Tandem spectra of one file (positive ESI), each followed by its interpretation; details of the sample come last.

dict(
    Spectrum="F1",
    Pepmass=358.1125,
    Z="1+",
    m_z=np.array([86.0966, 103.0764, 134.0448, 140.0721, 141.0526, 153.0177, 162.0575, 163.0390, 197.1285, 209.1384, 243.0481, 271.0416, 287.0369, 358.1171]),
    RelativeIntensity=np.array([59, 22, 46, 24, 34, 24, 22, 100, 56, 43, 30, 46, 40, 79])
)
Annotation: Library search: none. No formula scored well. Fragments with one fitting formula: 103.0764 C5H11O2+, 86.0966 C5H12N+. RT 1.6 min.

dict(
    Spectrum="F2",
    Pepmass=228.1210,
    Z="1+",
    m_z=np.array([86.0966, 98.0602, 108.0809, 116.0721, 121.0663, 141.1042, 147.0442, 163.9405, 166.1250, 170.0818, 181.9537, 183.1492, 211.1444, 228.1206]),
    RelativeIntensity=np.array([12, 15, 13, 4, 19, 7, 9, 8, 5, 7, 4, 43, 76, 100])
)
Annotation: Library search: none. No formula scored well. Fragments with one fitting formula: 170.0818 C8H12NO3+, 86.0966 C5H12N+. RT 1.6 min.

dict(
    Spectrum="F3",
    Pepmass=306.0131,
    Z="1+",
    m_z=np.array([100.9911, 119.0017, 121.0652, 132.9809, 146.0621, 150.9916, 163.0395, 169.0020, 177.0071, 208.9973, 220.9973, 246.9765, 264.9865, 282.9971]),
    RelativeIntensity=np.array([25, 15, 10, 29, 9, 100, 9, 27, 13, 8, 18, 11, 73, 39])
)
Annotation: Probably not a sample metabolite as such: iron adduct ion, FeC6H15N2O7Na+. Estimated probability 0.83. RT 1.6 min.

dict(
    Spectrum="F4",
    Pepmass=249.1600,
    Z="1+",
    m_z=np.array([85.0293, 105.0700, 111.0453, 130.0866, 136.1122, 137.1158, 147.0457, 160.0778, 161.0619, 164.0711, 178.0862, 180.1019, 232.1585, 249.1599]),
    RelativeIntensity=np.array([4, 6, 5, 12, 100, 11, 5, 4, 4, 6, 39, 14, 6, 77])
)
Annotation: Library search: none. Ranked ion formulas (unconfirmed): C14H21N2O2+ 0.81. If right, neutral C14H20N2O2, [M+H]+. Under C14H21N2O2+: fragments: 180.1019 C10H14NO2+, 178.0862 C10H12NO2+, 164.0711 C9H10NO2+, 136.1122 C9H14N+, 130.0866 C6H12NO2+, 105.0700 C8H9+, 85.0293 C4H5O2+. RT 1.6 min.

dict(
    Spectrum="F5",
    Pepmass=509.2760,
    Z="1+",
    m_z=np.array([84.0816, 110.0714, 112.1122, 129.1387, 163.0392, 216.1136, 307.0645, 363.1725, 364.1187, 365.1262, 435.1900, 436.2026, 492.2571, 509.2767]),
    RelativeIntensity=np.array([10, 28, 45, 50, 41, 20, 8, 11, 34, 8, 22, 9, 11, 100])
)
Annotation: C28H37N4O5+; most likely C28H36N4O5 as [M+H]+. No structure assigned. A better scan would help confirm this. Estimated probability 0.89. RT 1.6 min.
Peak formulas, by exact mass: 84.0816: C5H10N+; 110.0714: C5H8N3+; 112.1122: C7H14N+; 129.1387: C7H17N2+; 163.0392: C9H7O3+; 216.1136: C12H14N3O+; 364.1187: C21H18NO5+; 435.1900: C25H27N2O5+ loss of C3H10N2; 509.2767: C28H37N4O5+ (precursor)

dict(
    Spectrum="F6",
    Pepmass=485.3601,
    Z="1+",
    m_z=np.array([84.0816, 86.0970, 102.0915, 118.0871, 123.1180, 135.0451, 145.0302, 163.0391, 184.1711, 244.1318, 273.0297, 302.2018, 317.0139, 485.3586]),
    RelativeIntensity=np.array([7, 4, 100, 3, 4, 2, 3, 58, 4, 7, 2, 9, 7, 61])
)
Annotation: Tentatively CC1(C)CC(OC(=O)CCC(=O)OC2CC(C)(C)N(CCO)C(C)(C)C2)CC(C)(C)N1CCO (C26H48N2O6, [M+H]+). Estimated probability 0.67. RT 1.6 min.
Peak formulas, by exact mass: 84.0816: C5H10N+; 102.0915: C5H12NO+; 123.1180: C9H15+; 163.0391: C9H7O3+; 244.1318: C15H18NO2+; 485.3586: C26H49N2O6+ (precursor)
Chance of each structure for C26H48N2O6 [M+H]+: CC1(C)CC(OC(=O)CCC(=O)OC2CC(C)(C)N(CCO)C(C)(C)C2)CC(C)(C)N1CCO 67%; CCON1C(C)(C)CC(OC(=O)CCC(=O)OC2CC(C)(C)N(OCC)C(C)(C)C2)CC1(C)C 4%; not listed 29%

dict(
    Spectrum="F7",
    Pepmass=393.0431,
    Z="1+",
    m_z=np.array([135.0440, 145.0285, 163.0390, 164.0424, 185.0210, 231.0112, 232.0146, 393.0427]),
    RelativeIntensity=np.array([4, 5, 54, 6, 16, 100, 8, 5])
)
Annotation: Tentatively 2-O-Caffeoylhydroxycitric acid, O=C(O)CC(O)(C(=O)O)C(OC(=O)C=Cc1ccc(O)c(O)c1)C(=O)O (C15H14O11, [M+Na]+). Estimated probability 0.59. RT 1.6 min.
Peak formulas, by exact mass: 145.0285: C9H5O2+; 163.0390: C9H7O3+; 185.0210: C9H6NaO3+; 231.0112: C6H8NaO8+; 393.0427: C15H14NaO11+ (precursor)
Chance of each structure for C15H14O11 [M+Na]+: 2-O-Caffeoylhydroxycitric acid, O=C(O)CC(O)(C(=O)O)C(OC(=O)C=Cc1ccc(O)c(O)c1)C(=O)O 59%; not listed 41%

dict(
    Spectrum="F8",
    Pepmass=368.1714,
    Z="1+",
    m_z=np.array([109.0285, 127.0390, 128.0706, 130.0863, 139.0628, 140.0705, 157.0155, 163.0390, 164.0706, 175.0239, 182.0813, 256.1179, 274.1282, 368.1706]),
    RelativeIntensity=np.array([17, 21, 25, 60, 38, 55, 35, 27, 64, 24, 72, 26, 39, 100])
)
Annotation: Best ion formula, uncertain: C18H26NO7+. A better scan would help confirm this. Estimated probability 0.67. RT 1.6 min.
Peak formulas, by exact mass: 109.0285: C6H5O2+; 127.0390: C6H7O3+; 128.0706: C6H10NO2+; 130.0863: C6H12NO2+; 139.0628: C7H9NO2+•; 140.0705: C7H10NO2+; 163.0390: C9H7O3+; 164.0706: C9H10NO2+; 175.0239: C6H7O6+; 182.0813: C9H12NO3+; 256.1179: C12H18NO5+; 274.1282: C12H20NO6+ loss of C6H6O; 368.1706: C18H26NO7+ (precursor)

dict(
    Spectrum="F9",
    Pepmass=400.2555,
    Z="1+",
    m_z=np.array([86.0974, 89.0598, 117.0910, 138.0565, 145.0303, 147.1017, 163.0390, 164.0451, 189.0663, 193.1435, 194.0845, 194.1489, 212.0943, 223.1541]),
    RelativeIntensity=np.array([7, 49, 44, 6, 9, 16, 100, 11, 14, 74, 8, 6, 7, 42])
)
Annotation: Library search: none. No formula scored well. Fragments with one fitting formula: 89.0598 C4H9O2+, 86.0974 C5H12N+. RT 1.6 min.

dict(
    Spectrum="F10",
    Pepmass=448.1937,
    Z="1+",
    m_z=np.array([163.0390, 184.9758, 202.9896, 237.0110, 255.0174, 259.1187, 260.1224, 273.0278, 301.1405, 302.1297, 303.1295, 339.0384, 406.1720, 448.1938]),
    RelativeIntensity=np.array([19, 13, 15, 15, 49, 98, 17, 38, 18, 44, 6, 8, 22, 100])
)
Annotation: Best ion formula, uncertain: C19H26N7O6+. Estimated probability 0.56. RT 1.6 min.
Peak formulas, by exact mass: 163.0390: C9H7O3+; 273.0278: C13H7NO6+•; 303.1295: C11H19N4O6+; 406.1720: C18H24N5O6+ loss of CH2N2; 448.1938: C19H26N7O6+ (precursor)

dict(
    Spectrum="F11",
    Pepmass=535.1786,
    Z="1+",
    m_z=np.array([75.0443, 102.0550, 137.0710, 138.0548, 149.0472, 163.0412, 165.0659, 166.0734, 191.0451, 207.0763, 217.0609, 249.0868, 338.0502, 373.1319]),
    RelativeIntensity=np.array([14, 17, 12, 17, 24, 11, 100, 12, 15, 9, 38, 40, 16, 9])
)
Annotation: Best ion formula, uncertain: C21H31N2O14+. This ion alone may not settle the call. Estimated probability 0.53. RT 1.6 min.
Peak formulas, by exact mass: 75.0443: C3H7O2+; 102.0550: C4H8NO2+; 137.0710: C7H9N2O+; 138.0548: C7H8NO2+; 149.0472: C8H7NO2+•; 165.0659: C8H9N2O2+; 166.0734: C8H10N2O2+•; 191.0451: C9H7N2O3+; 207.0763: C10H11N2O3+; 217.0609: C11H9N2O3+; 249.0868: C12H13N2O4+; 338.0502: C11H14O12+•; 373.1319: C13H25O12+

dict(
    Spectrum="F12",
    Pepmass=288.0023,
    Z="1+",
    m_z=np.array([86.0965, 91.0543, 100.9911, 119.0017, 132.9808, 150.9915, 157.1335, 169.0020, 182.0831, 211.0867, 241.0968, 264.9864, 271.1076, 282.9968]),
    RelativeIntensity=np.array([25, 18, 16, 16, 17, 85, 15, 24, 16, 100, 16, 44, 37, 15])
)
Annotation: Likely metal adduct ion. Estimated probability 0.53. RT 1.7 min.

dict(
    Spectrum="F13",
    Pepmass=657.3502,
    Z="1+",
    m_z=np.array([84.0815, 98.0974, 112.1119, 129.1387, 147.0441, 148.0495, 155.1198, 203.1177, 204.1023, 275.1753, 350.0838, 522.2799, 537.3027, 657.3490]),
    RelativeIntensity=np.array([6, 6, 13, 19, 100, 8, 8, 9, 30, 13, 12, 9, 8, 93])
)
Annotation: Best ion formula, uncertain: C34H49N4O9+. Estimated probability 0.74. RT 1.7 min.
Peak formulas, by exact mass: 84.0815: C5H10N+; 98.0974: C6H12N+; 112.1119: C7H14N+; 129.1387: C7H17N2+; 147.0441: C9H7O2+; 203.1177: C12H15N2O+; 204.1023: C12H14NO2+; 275.1753: C16H23N2O2+; 522.2799: C26H40N3O8+; 537.3027: C29H45O9+; 657.3490: C34H49N4O9+ (precursor)
Chance of each structure for C34H48N4O9 [M+H]+: O=C1CC(c2ccc(O)cc2)NCCCNCCCCN(C(=O)C=Cc2ccc(OC3OC(CO)C(O)C(O)C3O)cc2)CCCN1 (in silico) 11%; O=C1CC(c2ccc(OC3OC(CO)C(O)C(O)C3O)cc2)NCCCNCCCCN(C(=O)C=Cc2ccc(O)cc2)CCCN1 (in silico) 3%; not listed 86%

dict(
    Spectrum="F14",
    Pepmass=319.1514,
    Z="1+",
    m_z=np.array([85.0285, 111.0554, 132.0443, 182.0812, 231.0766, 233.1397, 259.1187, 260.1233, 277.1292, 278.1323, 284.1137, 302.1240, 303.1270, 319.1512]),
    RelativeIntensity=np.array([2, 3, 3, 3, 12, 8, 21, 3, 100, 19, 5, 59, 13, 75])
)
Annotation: Best ion formula, uncertain: C14H19N6O3+. Estimated probability 0.77. RT 1.7 min.
Peak formulas, by exact mass: 231.0766: C12H11N2O3+ loss of C2H8N4; 233.1397: C12H17N4O+ loss of C2H2N2O2; 259.1187: C13H15N4O2+ loss of CH4N2O; 277.1292: C13H17N4O3+ loss of CH2N2; 284.1137: C14H14N5O2+ loss of H2O + NH3; 302.1240: C14H16N5O3+ loss of NH3; 319.1512: C14H19N6O3+ (precursor)

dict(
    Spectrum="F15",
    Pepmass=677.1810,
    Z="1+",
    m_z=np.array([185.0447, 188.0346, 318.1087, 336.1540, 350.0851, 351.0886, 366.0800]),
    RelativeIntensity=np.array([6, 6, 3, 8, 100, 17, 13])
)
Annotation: Best ion formula, uncertain: C28H34N2NaO16+. Estimated probability 0.57. RT 1.7 min.
Peak formulas, by exact mass: 185.0447: C8H9O5+; 188.0346: C10H6NO3+

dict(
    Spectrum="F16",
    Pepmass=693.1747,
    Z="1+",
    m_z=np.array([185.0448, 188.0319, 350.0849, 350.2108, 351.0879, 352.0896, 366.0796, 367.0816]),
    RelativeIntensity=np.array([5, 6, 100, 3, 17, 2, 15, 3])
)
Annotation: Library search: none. No formula scored well. RT 1.7 min.

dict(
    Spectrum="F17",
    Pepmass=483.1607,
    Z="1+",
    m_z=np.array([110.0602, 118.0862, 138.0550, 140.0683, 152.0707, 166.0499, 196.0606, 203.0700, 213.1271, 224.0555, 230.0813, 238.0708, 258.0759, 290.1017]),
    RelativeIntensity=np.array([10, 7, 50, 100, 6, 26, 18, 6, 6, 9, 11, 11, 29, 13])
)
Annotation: Best ion formula, uncertain: C21H27N2O11+. Estimated probability 0.62. RT 1.7 min.
Peak formulas, by exact mass: 110.0602: C6H8NO+; 118.0862: C5H12NO2+; 138.0550: C7H8NO2+; 152.0707: C8H10NO2+; 166.0499: C8H8NO3+; 196.0606: C9H10NO4+; 203.0700: C12H11O3+; 213.1271: C15H17O+; 224.0555: C10H10NO5+; 230.0813: C13H12NO3+; 238.0708: C11H12NO5+; 258.0759: C14H12NO4+; 290.1017: C15H16NO5+

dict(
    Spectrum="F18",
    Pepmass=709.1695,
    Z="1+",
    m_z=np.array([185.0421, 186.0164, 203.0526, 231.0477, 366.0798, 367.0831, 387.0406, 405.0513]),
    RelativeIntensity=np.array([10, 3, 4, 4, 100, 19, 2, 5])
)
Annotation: Best ion formula, uncertain: C28H34N2NaO18+. Estimated probability 0.80. RT 1.7 min.
Peak formulas, by exact mass: 185.0421: C6H10NaO5+; 231.0477: C7H12NaO7+

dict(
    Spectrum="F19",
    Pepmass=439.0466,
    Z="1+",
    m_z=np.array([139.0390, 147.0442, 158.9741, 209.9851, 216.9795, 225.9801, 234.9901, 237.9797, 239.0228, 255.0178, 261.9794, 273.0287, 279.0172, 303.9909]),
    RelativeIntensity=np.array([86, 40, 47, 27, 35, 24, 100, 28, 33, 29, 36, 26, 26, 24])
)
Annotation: Likely inorganic or metal-containing ion. Estimated probability 0.80. RT 1.7 min.

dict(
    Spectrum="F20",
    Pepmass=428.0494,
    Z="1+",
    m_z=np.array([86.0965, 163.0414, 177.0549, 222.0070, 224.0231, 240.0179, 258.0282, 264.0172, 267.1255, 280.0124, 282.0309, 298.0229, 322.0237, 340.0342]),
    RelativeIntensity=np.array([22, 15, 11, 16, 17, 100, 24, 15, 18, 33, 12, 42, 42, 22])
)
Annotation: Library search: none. No formula scored well. Fragments with one fitting formula: 86.0965 C5H12N+. RT 1.7 min.

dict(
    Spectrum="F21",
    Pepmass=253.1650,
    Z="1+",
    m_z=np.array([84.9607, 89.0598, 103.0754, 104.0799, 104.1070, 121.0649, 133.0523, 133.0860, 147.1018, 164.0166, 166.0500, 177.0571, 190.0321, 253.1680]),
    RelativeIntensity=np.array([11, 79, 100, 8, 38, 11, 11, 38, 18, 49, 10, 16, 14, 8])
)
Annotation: [M+H]+ of C11H24O6; a weak lead is 2,5,8,11,14-Pentaoxahexadecan-16-ol, COCCOCCOCCOCCOCCO or something close to it. Likely class: Organooxygen compounds. Estimated probability 0.50. RT 1.8 min.
Peak formulas, by exact mass: 89.0598: C4H9O2+; 103.0754: C5H11O2+; 121.0649: C8H9O+; 133.0860: C6H13O3+; 147.1018: C7H15O3+
Chance of each structure for C11H24O6 [M+H]+: 2,5,8,11,14-Pentaoxahexadecan-16-ol, COCCOCCOCCOCCOCCO 23%; not listed 77%

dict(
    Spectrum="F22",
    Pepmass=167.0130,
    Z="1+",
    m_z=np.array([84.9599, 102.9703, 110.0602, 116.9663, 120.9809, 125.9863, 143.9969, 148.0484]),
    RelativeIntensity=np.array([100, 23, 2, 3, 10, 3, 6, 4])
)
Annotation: Likely inorganic or metal-containing ion. Estimated probability 0.80. RT 1.8 min.

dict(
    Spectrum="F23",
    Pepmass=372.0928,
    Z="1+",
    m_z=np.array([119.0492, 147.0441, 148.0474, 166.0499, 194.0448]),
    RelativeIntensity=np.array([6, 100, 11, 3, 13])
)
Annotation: Best ion formula, uncertain: C15H18NO10+. Estimated probability 0.52. RT 1.8 min.
Peak formulas, by exact mass: 119.0492: C8H7O+; 147.0441: C9H7O2+; 194.0448: C9H8NO4+
Chance of each structure for C15H14O10 [M+NH4]+: O=C(O)CC(O)(C(=O)O)C(OC(=O)C=Cc1ccc(O)cc1)C(=O)O 30%; not listed 70%

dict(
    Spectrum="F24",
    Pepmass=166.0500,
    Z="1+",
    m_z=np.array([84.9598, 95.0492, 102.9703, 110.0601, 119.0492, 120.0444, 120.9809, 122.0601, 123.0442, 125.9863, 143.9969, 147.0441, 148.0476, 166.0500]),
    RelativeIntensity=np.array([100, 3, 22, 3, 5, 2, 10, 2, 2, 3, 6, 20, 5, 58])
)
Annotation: Ion formula C8H8NO3+; adduct and structure open. Possibly formed in the source. Some main peaks are unassigned, so the spectrum may be mixed. RT 1.8 min.

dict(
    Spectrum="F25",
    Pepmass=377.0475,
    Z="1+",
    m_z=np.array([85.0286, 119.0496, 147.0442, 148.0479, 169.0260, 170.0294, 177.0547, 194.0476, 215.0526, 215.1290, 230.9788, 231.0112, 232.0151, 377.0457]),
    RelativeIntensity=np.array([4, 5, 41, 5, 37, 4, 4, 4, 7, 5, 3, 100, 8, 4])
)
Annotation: Tentatively O=C(O)CC(O)(C(=O)O)C(OC(=O)C=Cc1ccc(O)cc1)C(=O)O (C15H14O10, [M+Na]+). Estimated probability 0.59. RT 1.8 min.
Peak formulas, by exact mass: 119.0496: C8H7O+; 147.0442: C9H7O2+; 169.0260: C9H6NaO2+; 231.0112: C6H8NaO8+; 377.0457: C15H14NaO10+ (precursor)
Chance of each structure for C15H14O10 [M+Na]+: O=C(O)CC(O)(C(=O)O)C(OC(=O)C=Cc1ccc(O)cc1)C(=O)O 59%; not listed 41%

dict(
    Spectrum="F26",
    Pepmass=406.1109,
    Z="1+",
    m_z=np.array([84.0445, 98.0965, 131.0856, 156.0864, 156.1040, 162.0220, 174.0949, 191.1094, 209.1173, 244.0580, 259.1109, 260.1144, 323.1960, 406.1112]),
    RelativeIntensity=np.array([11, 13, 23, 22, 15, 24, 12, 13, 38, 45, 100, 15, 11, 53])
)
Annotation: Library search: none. No formula scored well. Neutral losses: C6H10O5 to 244.0580. Fragments with one fitting formula: 131.0856 C10H11+, 98.0965 C6H12N+, 84.0445 C4H6NO+. RT 1.8 min.

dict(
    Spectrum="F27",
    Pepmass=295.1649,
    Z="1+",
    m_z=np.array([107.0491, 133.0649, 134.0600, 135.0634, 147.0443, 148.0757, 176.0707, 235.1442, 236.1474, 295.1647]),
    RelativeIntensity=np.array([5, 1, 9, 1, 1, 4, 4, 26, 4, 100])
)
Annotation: [M+H]+ of C15H22N2O4; a weak lead is H-Tyr-Leu-OH, CC(C)CC(NC(=O)C(N)Cc1ccc(O)cc1)C(=O)O or something close to it. A better scan would help confirm this. Estimated probability 0.60. RT 1.8 min.
Peak formulas, by exact mass: 107.0491: C7H7O+; 134.0600: C8H8NO+; 148.0757: C9H10NO+; 176.0707: C10H10NO2+; 235.1442: C13H19N2O2+ loss of C2H4O2; 295.1647: C15H23N2O4+ (precursor)
Chance of each structure for C15H22N2O4 [M+H]+: H-Tyr-Leu-OH, CC(C)CC(NC(=O)C(N)Cc1ccc(O)cc1)C(=O)O 5%; H-Tyr-Ile-OH, CCC(C)C(NC(=O)C(N)Cc1ccc(O)cc1)C(=O)O 5%; CCCCC(NC(=O)C(N)Cc1ccc(O)cc1)C(=O)O 3%; not listed 87%

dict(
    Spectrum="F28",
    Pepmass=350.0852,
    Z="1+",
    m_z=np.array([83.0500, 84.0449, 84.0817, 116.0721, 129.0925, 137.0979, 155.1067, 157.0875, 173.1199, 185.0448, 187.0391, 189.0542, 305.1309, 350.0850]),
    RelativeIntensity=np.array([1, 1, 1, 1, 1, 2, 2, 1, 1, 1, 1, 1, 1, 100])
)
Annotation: Best ion formula, uncertain: C14H17NNaO8+. A better scan would help confirm this. Estimated probability 0.77. RT 1.8 min.
Peak formulas, by exact mass: 83.0500: C5H7O+; 84.0449: C4H6NO+; 84.0817: C5H10N+; 155.1067: C9H15O2+; 185.0448: C8H9O5+; 187.0391: C11H7O3+; 189.0542: C11H9O3+; 350.0850: C14H17NNaO8+ (precursor)

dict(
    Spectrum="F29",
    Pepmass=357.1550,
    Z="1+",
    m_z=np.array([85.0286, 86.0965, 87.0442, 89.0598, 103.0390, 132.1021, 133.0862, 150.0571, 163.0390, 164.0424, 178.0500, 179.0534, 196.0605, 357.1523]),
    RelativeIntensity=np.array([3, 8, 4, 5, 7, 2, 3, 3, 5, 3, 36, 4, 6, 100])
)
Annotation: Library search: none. No formula scored well. Fragments with one fitting formula: 103.0390 C4H7O3+, 89.0598 C4H9O2+, 87.0442 C4H7O2+, 86.0965 C5H12N+, 85.0286 C4H5O2+. RT 1.8 min.

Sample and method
Source: Zea mays
Acquired on: Q-Exactive
Preparation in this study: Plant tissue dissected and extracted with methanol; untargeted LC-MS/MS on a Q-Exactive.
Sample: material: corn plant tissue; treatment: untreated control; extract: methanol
Dataset: Corn-Bacillus Interaction V
Repository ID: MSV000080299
